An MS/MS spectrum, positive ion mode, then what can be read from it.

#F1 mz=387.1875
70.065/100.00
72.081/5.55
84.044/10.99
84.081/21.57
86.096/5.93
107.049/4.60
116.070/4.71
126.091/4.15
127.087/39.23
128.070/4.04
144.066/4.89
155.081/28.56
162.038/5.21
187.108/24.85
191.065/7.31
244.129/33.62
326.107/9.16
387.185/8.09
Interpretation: Ion C16H27N4O7+, likely [M+H]+ of C16H26N4O7; structure open. RT 1.5 min.
Annotated peaks: 387.185: C16H27N4O7+ precursor | 244.129: C10H18N3O4+ | 191.065: C6H11N2O5+ | 187.108: C8H15N2O3+ | 155.081: C7H11N2O2+ | 144.066: C6H10NO3+ | 128.070: C6H10NO2+ | 127.087: C6H11N2O+ | 126.091: C7H12NO+ | 116.070: C5H10NO2+ | 107.049: C7H7O+ | 86.096: C5H12N+ | 84.081: C5H10N+ | 84.044: C4H6NO+ | 72.081: C4H10N+ | 70.065: C4H8N+

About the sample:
Organism: Mus musculus
Mass spectrometer: Q Exactive
This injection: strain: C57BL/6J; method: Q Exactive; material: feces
Data set: Hyperglycemic Gut Antibiotic Resilience
